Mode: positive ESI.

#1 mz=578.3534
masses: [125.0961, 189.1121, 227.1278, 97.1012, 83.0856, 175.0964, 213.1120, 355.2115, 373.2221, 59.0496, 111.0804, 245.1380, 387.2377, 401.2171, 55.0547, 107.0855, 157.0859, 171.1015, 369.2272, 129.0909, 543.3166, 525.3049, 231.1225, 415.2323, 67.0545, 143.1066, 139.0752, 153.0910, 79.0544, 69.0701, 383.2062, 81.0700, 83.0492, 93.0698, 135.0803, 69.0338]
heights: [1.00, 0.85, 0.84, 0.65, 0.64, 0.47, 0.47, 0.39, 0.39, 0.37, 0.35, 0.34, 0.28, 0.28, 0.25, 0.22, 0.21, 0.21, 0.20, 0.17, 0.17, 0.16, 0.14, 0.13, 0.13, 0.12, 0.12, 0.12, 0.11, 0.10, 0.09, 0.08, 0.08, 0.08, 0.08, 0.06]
assignment: ["C8H13O+", "C9H17O4+", "C12H19O4+", "C7H13+", "C6H11+", "C8H15O4+", "C11H17O4+", "C19H31O6+", "C19H33O7+", "C3H7O+", "C7H11O+", "C12H21O5+", "C20H35O7+ loss of C8H17NO4", "C20H33O8+ loss of C8H19NO3", "C4H7+", "C8H11+", "C8H13O3+", "C9H15O3+", "C20H33O6+", "C7H13O2+", "C28H47O10+ loss of H2O + NH3", "C28H45O9+ loss of 2 H2O + NH3", "C11H19O5+", "C21H35O8+ loss of C7H17NO3", "C5H7+", "C8H15O2+", "C8H11O2+", "C9H13O2+", "C6H7+", "C5H9+", null, "C6H9+", "C5H7O+", "C7H9+", "C9H11O+", "C4H5O+"]
Assignment: Best ion formula, uncertain: C28H52NO11+. tR 217 s.

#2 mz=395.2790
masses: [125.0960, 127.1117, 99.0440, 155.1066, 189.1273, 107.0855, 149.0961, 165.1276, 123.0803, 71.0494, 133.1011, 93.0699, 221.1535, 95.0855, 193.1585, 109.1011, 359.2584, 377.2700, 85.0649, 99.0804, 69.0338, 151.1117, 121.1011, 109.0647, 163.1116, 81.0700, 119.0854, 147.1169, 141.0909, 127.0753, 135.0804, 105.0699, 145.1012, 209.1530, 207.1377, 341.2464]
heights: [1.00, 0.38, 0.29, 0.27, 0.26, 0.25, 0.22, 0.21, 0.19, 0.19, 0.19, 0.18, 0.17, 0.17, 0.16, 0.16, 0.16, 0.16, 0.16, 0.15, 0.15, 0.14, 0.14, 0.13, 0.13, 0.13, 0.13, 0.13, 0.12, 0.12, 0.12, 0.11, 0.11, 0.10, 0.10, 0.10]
assignment: ["C8H13O+", "C8H15O+", "C5H7O2+", "C9H15O2+", "C13H17O+", "C8H11+", "C10H13O+", "C11H17O+", "C8H11O+", "C4H7O+", "C10H13+", "C7H9+", "C14H21O2+ loss of C9H18O3", "C7H11+", "C13H21O+", "C8H13+", "C23H35O3+ loss of 2 H2O", "C23H37O4+ loss of H2O", "C5H9O+", "C6H11O+", "C4H5O+", "C10H15O+", "C9H13+", "C7H9O+", "C11H15O+", "C6H9+", "C9H11+", "C11H15+", "C8H13O2+", "C7H11O2+", "C9H11O+", "C8H9+", "C11H13+", "C13H21O2+ loss of C10H18O3", "C13H19O2+ loss of C10H20O3", "C23H33O2+ loss of 3 H2O"]
Assignment: Best ion formula, uncertain: C23H39O5+. This scan alone may not settle the call. Confidence 0.89. tR 221 s.

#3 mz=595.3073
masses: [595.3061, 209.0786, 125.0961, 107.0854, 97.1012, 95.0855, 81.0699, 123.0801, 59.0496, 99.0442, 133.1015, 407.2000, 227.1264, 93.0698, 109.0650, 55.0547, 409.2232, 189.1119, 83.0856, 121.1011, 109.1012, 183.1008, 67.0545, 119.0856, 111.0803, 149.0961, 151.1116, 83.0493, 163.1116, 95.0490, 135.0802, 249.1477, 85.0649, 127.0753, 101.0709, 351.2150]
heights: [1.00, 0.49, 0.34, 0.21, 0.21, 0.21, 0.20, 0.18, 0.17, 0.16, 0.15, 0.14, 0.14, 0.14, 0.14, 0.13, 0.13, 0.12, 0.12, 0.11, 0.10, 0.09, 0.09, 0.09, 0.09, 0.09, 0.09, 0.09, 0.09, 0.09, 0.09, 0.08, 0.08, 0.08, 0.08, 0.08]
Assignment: By mass alone: 133.1015 C10H13+, 121.1011 C9H13+, 119.0856 C9H11+, 109.1012 C8H13+, 109.0650 C7H9O+, 107.0854 C8H11+, 101.0709 C4H9N2O+, 99.0442 C5H7O2+, 97.1012 C7H13+, 95.0855 C7H11+, 93.0698 C7H9+, 85.0649 C5H9O+, 83.0856 C6H11+, 83.0493 C5H7O+, 81.0699 C6H9+, 67.0545 C5H7+, 59.0496 C3H7O+, 55.0547 C4H7+. tR 221 s.

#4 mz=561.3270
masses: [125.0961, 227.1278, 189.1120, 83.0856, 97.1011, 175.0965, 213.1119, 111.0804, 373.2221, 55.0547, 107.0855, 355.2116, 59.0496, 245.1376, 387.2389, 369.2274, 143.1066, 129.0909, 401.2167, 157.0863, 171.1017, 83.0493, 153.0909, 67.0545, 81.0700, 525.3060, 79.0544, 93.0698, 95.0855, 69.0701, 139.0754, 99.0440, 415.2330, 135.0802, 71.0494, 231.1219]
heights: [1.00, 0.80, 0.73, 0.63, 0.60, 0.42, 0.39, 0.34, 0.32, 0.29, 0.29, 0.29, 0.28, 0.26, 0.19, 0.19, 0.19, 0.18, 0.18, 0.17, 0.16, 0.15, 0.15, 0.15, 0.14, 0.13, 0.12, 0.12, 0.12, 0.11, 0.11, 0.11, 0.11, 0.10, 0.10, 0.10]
assignment: ["C8H13O+", "C12H19O4+", "C9H17O4+", "C6H11+", "C7H13+", "C8H15O4+", "C11H17O4+", "C7H11O+", "C19H33O7+ loss of C9H16O4", "C4H7+", "C8H11+", "C19H31O6+", "C3H7O+", "C12H21O5+", "C20H35O7+ loss of C8H14O4", "C20H33O6+ loss of C8H16O5", "C8H15O2+", "C7H13O2+", "C20H33O8+ loss of C8H16O3", "C8H13O3+", "C9H15O3+", "C5H7O+", "C9H13O2+", "C5H7+", "C6H9+", "C28H45O9+ loss of 2 H2O", "C6H7+", "C7H9+", "C7H11+", "C5H9+", "C8H11O2+", "C5H7O2+", "C21H35O8+ loss of C7H14O3", "C9H11O+", "C4H7O+", "C11H19O5+"]
Assignment: Best ion formula, uncertain: C28H49O11+. tR 219 s.

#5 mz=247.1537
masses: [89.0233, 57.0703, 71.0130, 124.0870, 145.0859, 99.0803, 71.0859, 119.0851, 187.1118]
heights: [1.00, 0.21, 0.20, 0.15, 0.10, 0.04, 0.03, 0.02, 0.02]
assignment: ["C3H5O3+ loss of C9H18O2", "C4H9+ loss of C8H14O5", "C3H3O2+ loss of C9H20O3", null, "C7H13O3+ loss of C5H10O2", null, null, null, null]
Assignment: [M+H]+ of C12H22O5; best candidate, uncertain: dibutyl (s)-malate, CCCCOC(=O)CC(O)C(=O)OCCCC. Class: Hydroxy acids and derivatives. Confidence 0.67. tR 216 s.
Ranked candidates for C12H22O5 [M+H]+: dibutyl (s)-malate, CCCCOC(=O)CC(O)C(=O)OCCCC (67%) | something else (33%)

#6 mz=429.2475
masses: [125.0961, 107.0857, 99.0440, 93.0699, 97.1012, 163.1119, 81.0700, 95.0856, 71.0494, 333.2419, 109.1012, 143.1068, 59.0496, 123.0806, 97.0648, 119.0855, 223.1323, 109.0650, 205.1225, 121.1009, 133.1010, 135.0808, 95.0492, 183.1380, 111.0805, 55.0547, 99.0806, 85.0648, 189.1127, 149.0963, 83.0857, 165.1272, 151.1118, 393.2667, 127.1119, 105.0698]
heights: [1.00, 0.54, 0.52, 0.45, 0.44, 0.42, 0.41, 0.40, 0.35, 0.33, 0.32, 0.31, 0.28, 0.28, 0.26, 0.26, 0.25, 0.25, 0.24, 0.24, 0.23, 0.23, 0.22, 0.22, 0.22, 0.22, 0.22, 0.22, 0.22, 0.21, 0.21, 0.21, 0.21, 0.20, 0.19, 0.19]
assignment: ["C8H13O+", "C8H11+", "C5H7O2+", "C7H9+", "C7H13+", "C11H15O+", "C6H9+", "C7H11+", "C4H7O+", "C21H33O3+ loss of CH4O5", "C8H13+", "C8H15O2+", "C3H7O+", "C8H11O+", "C6H9O+", "C9H11+", "C13H19O3+", "C7H9O+", "C13H17O2+", "C9H13+", "C10H13+", "C9H11O+", "C6H7O+", "C11H19O2+", "C7H11O+", "C4H7+", "C6H11O+", "C5H9O+", "C9H17O4+", "C10H13O+", "C6H11+", "C11H17O+", "C10H15O+", null, "C8H15O+", "C8H9+"]
Assignment: C22H37O8+; most likely C22H36O8 as [M+H]+. No structure assigned. Confidence 0.76. tR 222 s.

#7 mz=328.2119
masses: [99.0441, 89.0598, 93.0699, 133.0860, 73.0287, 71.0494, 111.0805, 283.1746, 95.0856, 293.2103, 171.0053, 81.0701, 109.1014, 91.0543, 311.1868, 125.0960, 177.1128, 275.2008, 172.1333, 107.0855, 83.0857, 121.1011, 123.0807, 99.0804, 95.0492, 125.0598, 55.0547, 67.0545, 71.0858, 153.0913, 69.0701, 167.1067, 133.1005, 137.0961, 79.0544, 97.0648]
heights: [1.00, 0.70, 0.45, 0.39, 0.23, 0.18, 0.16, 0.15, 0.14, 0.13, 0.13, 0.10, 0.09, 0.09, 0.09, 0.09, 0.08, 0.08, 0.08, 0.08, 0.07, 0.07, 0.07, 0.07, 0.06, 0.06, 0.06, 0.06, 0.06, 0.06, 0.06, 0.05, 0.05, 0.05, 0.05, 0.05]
assignment: ["C5H7O2+", null, "C7H9+", null, "C3H5O2+", "C4H7O+", "C7H11O+", null, "C7H11+", null, null, "C6H9+", "C8H13+", "C7H7+", "C17H27O5+ loss of NH3", "C8H13O+", null, null, "C9H18NO2+ loss of C8H12O3", "C8H11+", "C6H11+", "C9H13+", "C8H11O+", "C6H11O+", "C6H7O+", "C7H9O2+", "C4H7+", "C5H7+", "C5H11+", "C9H13O2+ loss of C8H17NO3", "C5H9+", "C10H15O2+ loss of C7H15NO3", "C10H13+ loss of C7H17NO5", "C9H13O+ loss of C8H17NO4", "C6H7+", "C6H9O+"]
Assignment: C17H30NO5+; most likely C17H26O5 as [M+NH4]+. No structure assigned. Confidence 0.81. tR 217 s.

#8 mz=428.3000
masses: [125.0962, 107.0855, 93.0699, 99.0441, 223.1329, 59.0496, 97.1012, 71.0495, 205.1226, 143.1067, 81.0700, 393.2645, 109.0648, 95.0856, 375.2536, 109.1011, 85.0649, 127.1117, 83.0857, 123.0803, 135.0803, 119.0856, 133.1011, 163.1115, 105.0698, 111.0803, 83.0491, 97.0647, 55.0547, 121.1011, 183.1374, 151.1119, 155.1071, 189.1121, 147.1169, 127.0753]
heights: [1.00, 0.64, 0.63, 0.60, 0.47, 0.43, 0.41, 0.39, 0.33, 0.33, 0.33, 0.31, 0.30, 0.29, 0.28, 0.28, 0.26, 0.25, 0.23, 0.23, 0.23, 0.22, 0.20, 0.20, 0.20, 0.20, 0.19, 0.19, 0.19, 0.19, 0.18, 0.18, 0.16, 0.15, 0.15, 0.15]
assignment: ["C8H13O+", "C8H11+", "C7H9+", "C5H7O2+", "C13H19O3+", "C3H7O+", "C7H13+", "C4H7O+", "C13H17O2+", "C8H15O2+", "C6H9+", "C23H37O5+ loss of H2O + NH3", "C7H9O+", "C7H11+", "C23H35O4+ loss of 2 H2O + NH3", "C8H13+", "C5H9O+", "C8H15O+", "C6H11+", "C8H11O+", "C9H11O+", "C9H11+", "C10H13+", "C11H15O+", "C8H9+", "C7H11O+", "C5H7O+", "C6H9O+", "C4H7+", "C9H13+", "C11H19O2+", "C10H15O+", "C9H15O2+", "C9H17O4+", "C11H15+", "C7H11O2+"]
Assignment: C23H42NO6+; most likely C23H38O6 as [M+NH4]+. No structure assigned. Confidence 0.85. tR 219 s.

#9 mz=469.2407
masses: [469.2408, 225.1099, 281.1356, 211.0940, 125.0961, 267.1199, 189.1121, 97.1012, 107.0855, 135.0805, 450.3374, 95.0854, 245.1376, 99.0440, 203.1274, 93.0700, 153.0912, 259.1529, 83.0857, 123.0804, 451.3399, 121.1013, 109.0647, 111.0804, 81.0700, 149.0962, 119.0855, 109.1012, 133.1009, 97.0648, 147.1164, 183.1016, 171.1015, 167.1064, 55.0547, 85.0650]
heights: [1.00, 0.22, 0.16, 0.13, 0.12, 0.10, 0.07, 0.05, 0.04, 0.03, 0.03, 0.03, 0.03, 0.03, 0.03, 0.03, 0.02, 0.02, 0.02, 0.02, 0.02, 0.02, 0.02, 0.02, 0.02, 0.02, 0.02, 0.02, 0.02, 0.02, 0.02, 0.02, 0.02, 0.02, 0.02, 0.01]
assignment: ["precursor", "C10H18NaO4+", "C13H22NaO5+ loss of C9H16O4", "C9H16NaO4+", "C8H13O+", "C12H20NaO5+", "C9H17O4+", "C7H13+", "C8H11+", "C9H11O+", null, "C7H11+", "C12H21O5+", "C5H7O2+", "C10H19O4+", "C7H9+", "C9H13O2+", null, "C6H11+", "C8H11O+", null, "C9H13+", "C7H9O+", "C7H11O+", "C6H9+", "C10H13O+", "C9H11+", "C8H13+", "C10H13+", "C6H9O+", "C11H15+", "C10H15O3+", "C9H15O3+", "C10H15O2+", "C4H7+", "C5H9O+"]
Assignment: Best ion formula, uncertain: C22H38NaO9+. tR 216 s.

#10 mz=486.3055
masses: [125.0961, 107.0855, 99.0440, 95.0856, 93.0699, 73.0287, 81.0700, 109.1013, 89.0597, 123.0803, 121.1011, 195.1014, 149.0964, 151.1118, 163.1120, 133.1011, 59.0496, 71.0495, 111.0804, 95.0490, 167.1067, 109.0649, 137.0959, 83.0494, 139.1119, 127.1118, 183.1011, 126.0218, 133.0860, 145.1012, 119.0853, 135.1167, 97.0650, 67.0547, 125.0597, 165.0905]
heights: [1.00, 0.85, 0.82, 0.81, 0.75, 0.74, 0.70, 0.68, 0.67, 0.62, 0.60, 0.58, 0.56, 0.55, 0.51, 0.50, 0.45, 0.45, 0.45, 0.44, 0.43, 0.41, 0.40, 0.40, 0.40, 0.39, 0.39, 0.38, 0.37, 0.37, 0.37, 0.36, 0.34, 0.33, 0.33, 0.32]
assignment: ["C8H13O+", "C8H11+", "C5H7O2+", "C7H11+", "C7H9+", "C3H5O2+", "C6H9+", "C8H13+", "C4H9O2+", "C8H11O+", "C9H13+", "C11H15O3+", "C10H13O+", "C10H15O+", "C11H15O+", "C10H13+", "C3H7O+", "C4H7O+", "C7H11O+", "C6H7O+", "C10H15O2+", "C7H9O+", "C9H13O+", "C5H7O+", "C9H15O+", "C8H15O+", "C10H15O3+", null, "C6H13O3+", "C11H13+", "C9H11+", "C10H15+", "C6H9O+", "C5H7+", "C7H9O2+", "C10H13O2+"]
Assignment: Best ion formula, uncertain: C25H44NO8+. This scan alone may not settle the call. Confidence 0.76. tR 219 s.

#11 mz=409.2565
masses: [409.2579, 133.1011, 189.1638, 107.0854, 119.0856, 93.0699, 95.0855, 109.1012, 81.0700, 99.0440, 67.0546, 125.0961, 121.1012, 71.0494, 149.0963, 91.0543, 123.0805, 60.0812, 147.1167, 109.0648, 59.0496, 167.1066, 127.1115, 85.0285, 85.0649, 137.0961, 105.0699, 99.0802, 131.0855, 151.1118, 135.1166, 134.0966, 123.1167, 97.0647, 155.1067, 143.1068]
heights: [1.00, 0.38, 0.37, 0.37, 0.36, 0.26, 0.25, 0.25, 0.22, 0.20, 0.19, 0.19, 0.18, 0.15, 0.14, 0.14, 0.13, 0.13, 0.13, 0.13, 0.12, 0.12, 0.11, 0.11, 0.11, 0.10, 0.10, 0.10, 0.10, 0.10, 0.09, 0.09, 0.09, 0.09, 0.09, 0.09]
assignment: ["precursor", "C10H13+", "C14H21+", "C8H11+", "C9H11+", "C7H9+", "C7H11+", "C8H13+", "C6H9+", "C5H7O2+", "C5H7+", "C8H13O+", "C9H13+", "C4H7O+", "C10H13O+", "C7H7+", "C8H11O+", null, "C11H15+", "C7H9O+", "C3H7O+", "C10H15O2+", "C8H15O+", "C4H5O2+", "C5H9O+", "C9H13O+", "C8H9+", "C6H11O+", "C10H11+", "C10H15O+", "C10H15+", null, "C9H15+", "C6H9O+", "C9H15O2+", "C8H15O2+"]
Assignment: C21H38NaO6+; most likely C21H38O6 as [M+Na]+. No structure assigned. This ion alone may not settle the call. Confidence 0.81. tR 219 s.

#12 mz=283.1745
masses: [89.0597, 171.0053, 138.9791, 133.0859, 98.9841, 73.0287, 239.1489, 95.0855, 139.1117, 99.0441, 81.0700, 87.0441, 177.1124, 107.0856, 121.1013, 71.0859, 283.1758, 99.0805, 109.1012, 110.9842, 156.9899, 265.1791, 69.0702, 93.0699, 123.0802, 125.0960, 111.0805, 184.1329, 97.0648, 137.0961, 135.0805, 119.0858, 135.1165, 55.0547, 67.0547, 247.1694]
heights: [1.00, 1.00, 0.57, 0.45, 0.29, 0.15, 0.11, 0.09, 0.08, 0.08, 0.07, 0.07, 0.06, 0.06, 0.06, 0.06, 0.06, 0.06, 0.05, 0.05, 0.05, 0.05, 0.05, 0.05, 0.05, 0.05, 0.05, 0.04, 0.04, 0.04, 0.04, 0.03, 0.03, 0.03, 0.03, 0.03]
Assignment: [M+H]+ of C12H26O7; best candidate, uncertain: Hexaethylene glycol, OCCOCCOCCOCCOCCOCCO. Much of the strong signal is not assigned to this ion. tR 217 s.

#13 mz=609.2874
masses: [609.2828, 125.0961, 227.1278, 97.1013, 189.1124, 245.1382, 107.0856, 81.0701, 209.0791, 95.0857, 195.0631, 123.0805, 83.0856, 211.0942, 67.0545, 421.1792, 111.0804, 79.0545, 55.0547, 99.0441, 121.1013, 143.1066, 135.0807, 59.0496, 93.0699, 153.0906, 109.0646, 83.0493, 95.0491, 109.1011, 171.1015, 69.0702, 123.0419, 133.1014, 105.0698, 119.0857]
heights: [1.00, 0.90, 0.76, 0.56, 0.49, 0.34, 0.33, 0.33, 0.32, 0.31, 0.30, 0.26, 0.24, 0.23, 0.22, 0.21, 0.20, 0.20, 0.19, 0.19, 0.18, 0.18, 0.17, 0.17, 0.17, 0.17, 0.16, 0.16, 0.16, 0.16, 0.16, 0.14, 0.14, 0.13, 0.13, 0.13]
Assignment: By mass alone: 135.0807 C9H11O+, 133.1014 C10H13+, 123.0805 C8H11O+, 121.1013 C9H13+, 119.0857 C9H11+, 109.1011 C8H13+, 107.0856 C8H11+, 105.0698 C8H9+, 99.0441 C5H7O2+, 97.1013 C7H13+, 95.0857 C7H11+, 93.0699 C7H9+, 83.0856 C6H11+, 83.0493 C5H7O+, 81.0701 C6H9+, 79.0545 C6H7+, 69.0702 C5H9+, 67.0545 C5H7+, 59.0496 C3H7O+, 55.0547 C4H7+. Candidate ion formulas, none certain: C29H46NaO12+ (96% of fragment height). tR 218 s.

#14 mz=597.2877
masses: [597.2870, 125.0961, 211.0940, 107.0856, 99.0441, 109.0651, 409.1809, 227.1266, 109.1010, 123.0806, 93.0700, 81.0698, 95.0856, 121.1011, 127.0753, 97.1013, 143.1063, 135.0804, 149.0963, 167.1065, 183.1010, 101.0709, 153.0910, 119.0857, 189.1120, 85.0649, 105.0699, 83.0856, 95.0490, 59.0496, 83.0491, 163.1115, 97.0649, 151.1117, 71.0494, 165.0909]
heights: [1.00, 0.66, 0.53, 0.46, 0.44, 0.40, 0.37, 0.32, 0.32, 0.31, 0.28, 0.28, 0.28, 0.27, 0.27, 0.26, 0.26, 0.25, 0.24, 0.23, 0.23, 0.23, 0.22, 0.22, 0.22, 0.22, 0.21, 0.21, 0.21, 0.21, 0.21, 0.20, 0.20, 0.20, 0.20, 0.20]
assignment: ["precursor", "C8H13O+", "C9H16NaO4+", "C8H11+", "C5H7O2+", "C7H9O+", null, null, "C8H13+", "C8H11O+", "C7H9+", "C6H9+", "C7H11+", "C9H13+", "C7H11O2+", "C7H13+", "C8H15O2+", "C9H11O+", "C10H13O+", "C10H15O2+", "C10H15O3+", null, "C9H13O2+", "C9H11+", "C9H17O4+", "C5H9O+", "C8H9+", "C6H11+", "C6H7O+", "C3H7O+", "C5H7O+", "C11H15O+", "C6H9O+", "C10H15O+", "C4H7O+", "C10H13O2+"]
Assignment: C28H46NaO12+; most likely C28H46O12 as [M+Na]+. No structure assigned. This scan alone may not settle the call. Confidence 0.90. tR 216 s.

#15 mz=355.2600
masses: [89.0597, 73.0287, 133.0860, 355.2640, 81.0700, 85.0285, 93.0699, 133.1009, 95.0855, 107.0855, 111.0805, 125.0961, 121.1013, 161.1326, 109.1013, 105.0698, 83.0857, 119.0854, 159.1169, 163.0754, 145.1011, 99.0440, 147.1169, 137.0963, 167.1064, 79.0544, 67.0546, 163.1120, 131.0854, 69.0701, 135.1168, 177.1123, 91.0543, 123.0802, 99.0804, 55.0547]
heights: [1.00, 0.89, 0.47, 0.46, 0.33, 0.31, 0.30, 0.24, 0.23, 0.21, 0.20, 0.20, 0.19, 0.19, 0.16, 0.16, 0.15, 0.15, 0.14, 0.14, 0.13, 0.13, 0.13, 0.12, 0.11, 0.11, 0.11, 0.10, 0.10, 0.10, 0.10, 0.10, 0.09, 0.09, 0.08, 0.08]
assignment: [null, "C3H5O2+", null, "precursor", "C6H9+", "C4H5O2+", "C7H9+", "C10H13+", "C7H11+", "C8H11+", "C7H11O+", "C8H13O+", "C9H13+", "C12H17+ loss of C12H18O2", "C8H13+", "C8H9+", "C6H11+", "C9H11+", "C12H15+ loss of C12H20O2", "C10H11O2+ loss of C14H24", "C11H13+", "C5H7O2+", "C11H15+", "C9H13O+", "C10H15O2+ loss of C14H20", "C6H7+", "C5H7+", "C11H15O+ loss of C13H20O", "C10H11+", "C5H9+", "C10H15+", null, "C7H7+", "C8H11O+", "C6H11O+", "C4H7+"]
Assignment: Best ion formula, uncertain: C24H35O2+. Confidence 0.70. tR 221 s.

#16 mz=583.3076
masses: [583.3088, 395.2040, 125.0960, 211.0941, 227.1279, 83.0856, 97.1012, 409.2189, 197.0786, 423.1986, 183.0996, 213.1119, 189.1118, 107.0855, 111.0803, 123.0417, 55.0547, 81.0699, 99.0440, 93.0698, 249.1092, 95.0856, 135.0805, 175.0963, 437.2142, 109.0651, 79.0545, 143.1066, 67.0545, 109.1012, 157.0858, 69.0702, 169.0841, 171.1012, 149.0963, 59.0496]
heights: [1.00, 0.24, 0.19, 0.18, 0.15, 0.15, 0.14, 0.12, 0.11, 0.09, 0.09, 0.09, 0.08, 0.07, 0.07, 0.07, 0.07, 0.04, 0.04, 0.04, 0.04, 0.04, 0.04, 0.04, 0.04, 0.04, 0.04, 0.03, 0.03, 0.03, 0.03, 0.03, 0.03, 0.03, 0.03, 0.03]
assignment: ["precursor", "C19H32NaO7+ loss of C9H16O4", "C8H13O+", "C9H16NaO4+", "C12H19O4+", "C6H11+", "C7H13+", "C20H34NaO7+ loss of C8H14O4", "C8H14NaO4+", "C20H32NaO8+ loss of C8H16O3", "C8H16NaO3+", "C11H17O4+", "C9H17O4+", "C8H11+", "C7H11O+", "C5H8NaO2+", "C4H7+", "C6H9+", "C5H7O2+", "C7H9+", "C12H18NaO4+", "C7H11+", "C9H11O+", "C8H15O4+", "C21H34NaO8+ loss of C7H14O3", "C7H9O+", "C6H7+", "C8H15O2+", "C5H7+", "C8H13+", "C8H13O3+", "C5H9+", "C7H14NaO3+", "C9H15O3+", "C10H13O+", "C3H7O+"]
Assignment: Best ion formula, uncertain: C28H48NaO11+. Confidence 0.57. tR 218 s.

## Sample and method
Source given for the study: environmental samples
Mass spectrometer: Q Exactive
Preparation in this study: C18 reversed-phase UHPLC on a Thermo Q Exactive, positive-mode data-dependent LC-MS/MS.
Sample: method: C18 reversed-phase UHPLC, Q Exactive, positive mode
Dataset: EMP 500 Metabolomics
